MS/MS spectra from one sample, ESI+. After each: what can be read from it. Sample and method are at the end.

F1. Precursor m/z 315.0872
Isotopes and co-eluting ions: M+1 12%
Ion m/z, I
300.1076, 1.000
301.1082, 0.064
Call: Ion formula probably C17H15O6+. This scan alone may not settle the call. Some main peaks are unassigned, so the spectrum may be mixed. Observed at 2214 s. CE 35.

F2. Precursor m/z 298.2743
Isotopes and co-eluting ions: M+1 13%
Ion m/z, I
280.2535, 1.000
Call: Ion formula probably C18H36NO2+. This scan alone may not settle the call. Some main peaks are unassigned, so the spectrum may be mixed. Observed at 1869 s. CE 35.

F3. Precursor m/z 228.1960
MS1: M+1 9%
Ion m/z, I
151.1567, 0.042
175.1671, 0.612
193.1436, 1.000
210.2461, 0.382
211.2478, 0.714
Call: Ion formula probably C13H26NO2+. This scan alone may not settle the call. Some main peaks are unassigned, so the spectrum may be mixed. Observed at 1978 s. CE 35.

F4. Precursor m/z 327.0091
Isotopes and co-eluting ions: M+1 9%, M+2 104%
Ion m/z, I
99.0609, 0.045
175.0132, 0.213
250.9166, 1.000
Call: Reads as inorganic or metal-containing ion. This scan alone may not settle the call. Observed at 2176 s. CE 35.

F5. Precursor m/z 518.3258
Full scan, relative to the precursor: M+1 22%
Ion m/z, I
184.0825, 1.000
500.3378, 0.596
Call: The ion is C26H49NO7P+. This scan alone may not settle the call. Observed at 2158 s. CE 35.

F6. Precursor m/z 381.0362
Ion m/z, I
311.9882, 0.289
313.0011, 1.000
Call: Reads as inorganic or metal-containing ion. This scan alone may not settle the call. Observed at 1916 s. CE 35.

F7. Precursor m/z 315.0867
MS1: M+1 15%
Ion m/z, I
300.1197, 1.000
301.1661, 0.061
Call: Ion formula probably C17H15O6+. This scan alone may not settle the call. Some main peaks are unassigned, so the spectrum may be mixed. Observed at 2216 s. CE 35.

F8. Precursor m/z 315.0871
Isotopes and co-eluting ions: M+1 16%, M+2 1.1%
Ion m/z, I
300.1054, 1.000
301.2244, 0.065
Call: Ion formula probably C17H15O6+. This scan alone may not settle the call. Some main peaks are unassigned, so the spectrum may be mixed. Observed at 2208 s. CE 35.

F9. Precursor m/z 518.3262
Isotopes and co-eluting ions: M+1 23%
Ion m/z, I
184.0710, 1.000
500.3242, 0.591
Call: Ion formula probably C26H49NO7P+. This scan alone may not settle the call. Observed at 2154 s. CE 35.

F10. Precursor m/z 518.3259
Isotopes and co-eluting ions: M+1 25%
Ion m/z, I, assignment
184.1248, 1.000, 
500.3105, 0.530, C26H47NO6P+ loss of H2O
Call: Ion formula probably C26H49NO7P+. Class: Glycerophospholipids. This scan alone may not settle the call. Observed at 2160 s. CE 35.

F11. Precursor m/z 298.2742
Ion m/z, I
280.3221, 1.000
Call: Ion formula probably C18H36NO2+. This scan alone may not settle the call. Some main peaks are unassigned, so the spectrum may be mixed. Observed at 1866 s. CE 35.

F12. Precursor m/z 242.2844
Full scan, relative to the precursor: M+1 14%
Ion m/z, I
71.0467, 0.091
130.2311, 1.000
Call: Ion formula probably C16H36N+. This scan alone may not settle the call. Some main peaks are unassigned, so the spectrum may be mixed. Observed at 1939 s. CE 35.

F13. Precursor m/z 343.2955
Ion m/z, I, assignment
240.2300, 1.000, C15H30NO+
325.2024, 0.048, 
Call: The ion is C19H39N2O3+. This scan alone may not settle the call. Observed at 1854 s. CE 35.

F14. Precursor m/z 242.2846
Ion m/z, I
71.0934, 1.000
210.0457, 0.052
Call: Ion formula probably C16H36N+. Some main peaks are unassigned, so the spectrum may be mixed. Observed at 1941 s. CE 35.

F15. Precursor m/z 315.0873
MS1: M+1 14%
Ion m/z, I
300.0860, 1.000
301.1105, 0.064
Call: Ion formula probably C17H15O6+. This scan alone may not settle the call. Some main peaks are unassigned, so the spectrum may be mixed. Observed at 2202 s. CE 35.

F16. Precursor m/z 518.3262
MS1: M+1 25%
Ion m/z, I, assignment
184.0605, 1.000, C8H10NO4+
500.3135, 0.550, C26H47NO6P+ loss of H2O
Call: Ion formula probably C26H49NO7P+. This scan alone may not settle the call. Observed at 2155 s. CE 35.

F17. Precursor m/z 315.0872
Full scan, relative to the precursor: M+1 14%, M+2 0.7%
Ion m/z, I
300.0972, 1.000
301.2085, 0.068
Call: Ion formula probably C17H15O6+. This scan alone may not settle the call. Some main peaks are unassigned, so the spectrum may be mixed. Observed at 2210 s. CE 35.

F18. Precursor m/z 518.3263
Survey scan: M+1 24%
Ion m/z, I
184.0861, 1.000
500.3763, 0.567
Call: The ion is C26H49NO7P+. This scan alone may not settle the call. Observed at 2156 s. CE 35.

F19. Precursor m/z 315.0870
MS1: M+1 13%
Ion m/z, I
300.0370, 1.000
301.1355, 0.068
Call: Ion formula probably C17H15O6+. This scan alone may not settle the call. Some main peaks are unassigned, so the spectrum may be mixed. Observed at 2218 s. CE 35.

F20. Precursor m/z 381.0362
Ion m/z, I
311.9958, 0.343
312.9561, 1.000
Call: Reads as inorganic or metal-containing ion. This scan alone may not settle the call. Observed at 1863 s. CE 35.

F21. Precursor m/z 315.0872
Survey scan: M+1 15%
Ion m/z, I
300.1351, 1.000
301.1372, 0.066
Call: Ion formula probably C17H15O6+. This scan alone may not settle the call. Some main peaks are unassigned, so the spectrum may be mixed. Observed at 2212 s. CE 35.

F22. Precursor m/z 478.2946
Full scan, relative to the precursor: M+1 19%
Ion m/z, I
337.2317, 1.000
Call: Ion formula probably C23H45NO7P+. This scan alone may not settle the call. Observed at 2222 s. CE 35.

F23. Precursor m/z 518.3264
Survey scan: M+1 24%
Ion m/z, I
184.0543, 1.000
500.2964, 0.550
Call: Ion formula probably C26H49NO7P+. This scan alone may not settle the call. Some main peaks are unassigned, so the spectrum may be mixed. Observed at 2164 s. CE 35.

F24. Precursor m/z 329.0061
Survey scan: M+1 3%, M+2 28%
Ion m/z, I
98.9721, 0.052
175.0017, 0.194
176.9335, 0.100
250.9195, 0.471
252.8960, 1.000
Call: Reads as inorganic or metal-containing ion. Observed at 2175 s. CE 35.

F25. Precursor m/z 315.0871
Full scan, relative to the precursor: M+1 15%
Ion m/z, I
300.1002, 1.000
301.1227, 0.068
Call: Ion formula probably C17H15O6+. This scan alone may not settle the call. Some main peaks are unassigned, so the spectrum may be mixed. Observed at 2204 s. CE 35.

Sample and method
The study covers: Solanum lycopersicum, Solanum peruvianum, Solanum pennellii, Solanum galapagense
MS platform: LTQ-FT (Thermo Fisher Scientific)
Sample metadata: cultivar: LA0716; organism: Solanum pennellii; tissue: fruit
Project: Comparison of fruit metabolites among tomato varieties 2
